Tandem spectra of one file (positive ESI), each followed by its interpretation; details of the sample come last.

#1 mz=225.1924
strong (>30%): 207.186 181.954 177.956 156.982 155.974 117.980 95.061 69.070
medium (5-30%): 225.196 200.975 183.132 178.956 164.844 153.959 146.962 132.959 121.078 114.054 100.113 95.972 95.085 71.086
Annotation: Small ions: 100.113 C6H14N+, 71.086 C5H11+. No formula scored well. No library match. Retention 19.1 min.

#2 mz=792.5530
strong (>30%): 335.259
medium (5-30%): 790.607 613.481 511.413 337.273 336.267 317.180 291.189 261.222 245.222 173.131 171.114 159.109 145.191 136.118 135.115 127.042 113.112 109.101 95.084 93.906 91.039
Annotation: Best ion formula, uncertain: C45H79NO8P+. Confidence 0.58. Retention 22.8 min.
Peak formulas, by exact mass: 337.273 C21H37O3+; 261.222 C18H29O+; 173.131 C13H17+; 109.101 C8H13+; 91.039 C3H7O3+

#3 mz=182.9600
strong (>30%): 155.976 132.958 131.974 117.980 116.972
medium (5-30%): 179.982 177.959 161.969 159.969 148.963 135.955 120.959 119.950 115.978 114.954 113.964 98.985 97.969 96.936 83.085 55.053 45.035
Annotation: No formula scored well. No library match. Retention 26.1 min.

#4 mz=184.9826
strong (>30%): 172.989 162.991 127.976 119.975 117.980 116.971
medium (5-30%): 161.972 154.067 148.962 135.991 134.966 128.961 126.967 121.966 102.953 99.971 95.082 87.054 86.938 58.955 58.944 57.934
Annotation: Losses from the precursor: 2 H2O to 148.962. No formula scored well. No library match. Retention 26.5 min.

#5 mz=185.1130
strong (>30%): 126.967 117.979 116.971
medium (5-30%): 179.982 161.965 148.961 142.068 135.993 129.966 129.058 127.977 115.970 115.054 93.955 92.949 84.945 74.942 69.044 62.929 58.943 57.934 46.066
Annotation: Small ions: 46.066 C2H8N+. No formula scored well. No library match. Retention 26.7 min.

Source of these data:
Instrument: Bruker Daltonics maXis series
Run details: run type: pooled QC; method: diluted 1:10 injection, positive mode
Title: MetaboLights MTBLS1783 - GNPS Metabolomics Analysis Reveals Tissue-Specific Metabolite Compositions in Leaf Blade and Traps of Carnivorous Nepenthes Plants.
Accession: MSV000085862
